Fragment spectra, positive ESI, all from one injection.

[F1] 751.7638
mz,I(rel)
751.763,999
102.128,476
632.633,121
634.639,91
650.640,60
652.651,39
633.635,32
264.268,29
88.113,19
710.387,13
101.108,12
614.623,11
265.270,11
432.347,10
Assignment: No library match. Candidate ion formulas, none certain: C48H99N2O3+ (53% of fragment height). Fragments with one fitting formula: 102.128 C6H16N+. RT 534 s.

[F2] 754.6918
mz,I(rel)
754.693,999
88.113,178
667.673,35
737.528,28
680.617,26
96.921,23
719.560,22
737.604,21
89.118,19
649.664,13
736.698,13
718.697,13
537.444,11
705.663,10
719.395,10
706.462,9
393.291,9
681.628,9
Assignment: Ion formula probably C46H92NO6+. (p = 0.59). RT 552 s.
Peak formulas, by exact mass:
  680.617 C42H82NO5+ (loss of C4H10O)
  754.693 C46H92NO6+ (precursor)

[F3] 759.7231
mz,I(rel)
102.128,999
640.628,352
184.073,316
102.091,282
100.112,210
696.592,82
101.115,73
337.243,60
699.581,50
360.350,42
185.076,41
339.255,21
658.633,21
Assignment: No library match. Formula: undetermined. Fragments with one fitting formula: 102.128 C6H16N+, 100.112 C6H14N+. RT 552 s.

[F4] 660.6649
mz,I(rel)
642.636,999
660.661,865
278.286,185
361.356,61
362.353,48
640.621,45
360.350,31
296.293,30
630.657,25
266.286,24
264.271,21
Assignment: Likely the lipid Cer 44:1;O2 (C44H87NO3, [M+H-H2O]+). (p = 0.72). RT 550 s.
Peak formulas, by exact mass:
  278.286 C19H36N+
  642.636 C44H82O2+•
  660.661 C44H86NO2+ (precursor)

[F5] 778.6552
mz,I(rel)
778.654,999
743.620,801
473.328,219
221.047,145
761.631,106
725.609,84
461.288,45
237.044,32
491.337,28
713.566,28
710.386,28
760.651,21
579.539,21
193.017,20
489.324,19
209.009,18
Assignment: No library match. Formula: undetermined. Losses from the precursor: NH3 to 761.631, H2O + NH3 to 743.620. RT 541 s.

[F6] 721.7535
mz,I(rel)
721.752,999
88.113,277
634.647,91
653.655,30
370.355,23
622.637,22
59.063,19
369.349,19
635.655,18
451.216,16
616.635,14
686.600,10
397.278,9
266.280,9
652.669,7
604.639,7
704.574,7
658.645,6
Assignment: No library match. Candidate ion formulas, none certain: C47H97N2O2+ (57% of fragment height). Fragments with one fitting formula: 88.113 C5H14N+. RT 540 s.

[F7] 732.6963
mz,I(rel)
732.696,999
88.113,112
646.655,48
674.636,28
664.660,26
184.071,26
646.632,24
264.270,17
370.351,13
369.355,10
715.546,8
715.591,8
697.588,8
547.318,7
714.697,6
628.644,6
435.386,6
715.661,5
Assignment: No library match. Candidate ion formulas, none certain: C46H90N3O3+ (69% of fragment height). Fragments with one fitting formula: 88.113 C5H14N+. RT 543 s.

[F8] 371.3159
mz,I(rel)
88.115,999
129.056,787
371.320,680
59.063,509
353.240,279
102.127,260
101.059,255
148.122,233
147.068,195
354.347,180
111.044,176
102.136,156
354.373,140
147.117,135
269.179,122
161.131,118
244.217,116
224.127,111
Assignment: Ion formula probably C22H43O4+. RT 524 s.

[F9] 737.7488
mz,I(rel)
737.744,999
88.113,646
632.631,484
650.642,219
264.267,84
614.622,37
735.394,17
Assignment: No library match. Candidate ion formulas, none certain: C47H97N2O3+ (44% of fragment height). Fragments with one fitting formula: 88.113 C5H14N+. RT 533 s.

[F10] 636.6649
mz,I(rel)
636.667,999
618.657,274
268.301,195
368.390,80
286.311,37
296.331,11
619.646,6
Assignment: [M+H]+ of C42H85NO2; a weak lead is N-[(2S,3R)-3-hydroxyoctadecan-2-yl]tetracosanamide, CCCCCCCCCCCCCCCCCCCCCCCC(=O)NC(C)C(O)CCCCCCCCCCCCCCC or something close to it. (p = 0.53). RT 555 s.
Peak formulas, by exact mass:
  268.301 C18H38N+
  286.311 C18H40NO+
  296.331 C20H42N+
  368.390 C24H50NO+
  618.657 C42H84NO+ (loss of H2O)
  636.667 C42H86NO2+ (precursor)
Chance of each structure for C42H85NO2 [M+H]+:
  53% N-[(2S,3R)-3-hydroxyoctadecan-2-yl]tetracosanamide, CCCCCCCCCCCCCCCCCCCCCCCC(=O)NC(C)C(O)CCCCCCCCCCCCCCC
  5% N-(1-hydroxyoctadecan-2-yl)tetracosanamide, CCCCCCCCCCCCCCCCCCCCCCCC(=O)NC(CO)CCCCCCCCCCCCCCCC
  42% other

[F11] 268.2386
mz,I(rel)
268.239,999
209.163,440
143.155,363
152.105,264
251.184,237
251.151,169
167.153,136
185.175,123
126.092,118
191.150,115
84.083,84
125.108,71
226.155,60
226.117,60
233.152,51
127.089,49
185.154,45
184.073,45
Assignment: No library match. Formula: undetermined. Fragments with one fitting formula: 143.155 C8H19N2+, 126.092 C7H12NO+, 125.108 C7H13N2+. RT 522 s.

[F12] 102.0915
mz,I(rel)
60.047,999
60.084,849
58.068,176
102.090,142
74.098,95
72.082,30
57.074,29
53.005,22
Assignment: Ion formula probably C5H12NO+. RT 532 s.

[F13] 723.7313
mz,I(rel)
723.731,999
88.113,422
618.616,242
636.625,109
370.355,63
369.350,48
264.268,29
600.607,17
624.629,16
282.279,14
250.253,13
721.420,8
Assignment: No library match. Candidate ion formulas, none certain: C46H95N2O3+ (56% of fragment height). Fragments with one fitting formula: 88.113 C5H14N+. RT 520 s.

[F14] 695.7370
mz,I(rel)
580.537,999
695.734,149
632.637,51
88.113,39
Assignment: Reads as inorganic or metal-containing ion. (p = 0.80). RT 536 s.

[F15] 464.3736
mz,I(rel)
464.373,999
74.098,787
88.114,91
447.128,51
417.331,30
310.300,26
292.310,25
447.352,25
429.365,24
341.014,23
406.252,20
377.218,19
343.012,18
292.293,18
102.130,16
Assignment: Ion formula probably C28H50NO4+. A better scan would help confirm this. RT 525 s.

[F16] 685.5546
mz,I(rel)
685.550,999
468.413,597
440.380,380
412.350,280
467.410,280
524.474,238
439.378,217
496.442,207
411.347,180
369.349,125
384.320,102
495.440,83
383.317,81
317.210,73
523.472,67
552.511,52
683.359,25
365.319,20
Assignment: Ion formula probably C45H74NaO3+. This ion alone may not settle the call. RT 545 s.

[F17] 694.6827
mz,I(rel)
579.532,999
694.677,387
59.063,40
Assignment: Reads as inorganic or metal-containing ion. (p = 0.80). RT 522 s.

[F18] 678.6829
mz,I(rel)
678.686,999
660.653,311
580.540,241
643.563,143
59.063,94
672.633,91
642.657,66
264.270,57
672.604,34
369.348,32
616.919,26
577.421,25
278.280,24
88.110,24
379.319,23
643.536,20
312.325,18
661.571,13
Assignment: Reads as inorganic or metal-containing ion. (p = 0.80). RT 528 s.

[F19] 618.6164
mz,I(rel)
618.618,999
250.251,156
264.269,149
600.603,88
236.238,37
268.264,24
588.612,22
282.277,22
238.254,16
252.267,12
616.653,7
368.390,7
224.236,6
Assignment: The ion is C41H80NO2+. RT 522 s.

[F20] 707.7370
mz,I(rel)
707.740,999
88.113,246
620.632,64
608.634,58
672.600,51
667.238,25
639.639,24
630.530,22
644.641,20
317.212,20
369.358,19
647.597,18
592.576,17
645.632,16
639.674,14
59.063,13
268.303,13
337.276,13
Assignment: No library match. Candidate ion formulas, none certain: C46H95N2O2+ (42% of fragment height). Fragments with one fitting formula: 88.113 C5H14N+. RT 528 s.

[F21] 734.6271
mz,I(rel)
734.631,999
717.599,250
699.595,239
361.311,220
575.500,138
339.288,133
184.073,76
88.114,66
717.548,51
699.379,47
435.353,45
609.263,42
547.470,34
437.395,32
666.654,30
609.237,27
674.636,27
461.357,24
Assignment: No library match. Formula: undetermined. Losses from the precursor: NH3 to 717.599, H2O + NH3 to 699.595. RT 543 s.

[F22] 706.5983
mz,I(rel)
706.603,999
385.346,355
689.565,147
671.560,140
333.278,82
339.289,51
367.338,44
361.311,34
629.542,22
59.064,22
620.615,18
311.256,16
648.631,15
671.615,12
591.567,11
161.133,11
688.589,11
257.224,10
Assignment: Ion formula probably C43H80NO6+. A better scan would help confirm this. (p = 0.73). RT 518 s.
Peak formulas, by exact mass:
  333.278 C22H37O2+
  339.289 C21H39O3+
  361.311 C24H41O2+
  367.338 C27H43+
  385.346 C27H45O+
  671.560 C43H75O5+ (loss of H2O + NH3)
  706.603 C43H80NO6+ (precursor)

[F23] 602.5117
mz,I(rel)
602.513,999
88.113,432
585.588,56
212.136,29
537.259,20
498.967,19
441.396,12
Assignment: Ion formula probably C38H68NO4+. (p = 0.50). RT 527 s.
Peak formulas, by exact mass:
  88.113 C5H14N+
  602.513 C38H68NO4+ (precursor)

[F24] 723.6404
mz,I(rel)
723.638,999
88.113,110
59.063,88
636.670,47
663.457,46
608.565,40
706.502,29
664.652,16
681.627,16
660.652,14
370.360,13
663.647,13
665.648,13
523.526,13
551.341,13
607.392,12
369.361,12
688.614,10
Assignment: Ion formula probably C47H83N2O3+. This ion alone may not settle the call. RT 551 s.

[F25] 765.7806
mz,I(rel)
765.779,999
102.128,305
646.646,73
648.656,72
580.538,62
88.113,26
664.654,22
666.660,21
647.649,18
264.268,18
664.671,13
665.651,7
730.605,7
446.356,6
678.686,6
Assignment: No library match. Formula: undetermined. Fragments with one fitting formula: 102.128 C6H16N+, 88.113 C5H14N+. RT 544 s.

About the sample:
Source: Homo sapiens
Study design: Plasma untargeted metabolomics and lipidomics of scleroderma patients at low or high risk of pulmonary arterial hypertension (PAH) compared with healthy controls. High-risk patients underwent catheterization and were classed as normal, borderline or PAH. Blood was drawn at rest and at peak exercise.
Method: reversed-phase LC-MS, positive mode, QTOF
Treatment: peak exercise
Clinical group: scleroderma with PAH
Material: plasma
Title: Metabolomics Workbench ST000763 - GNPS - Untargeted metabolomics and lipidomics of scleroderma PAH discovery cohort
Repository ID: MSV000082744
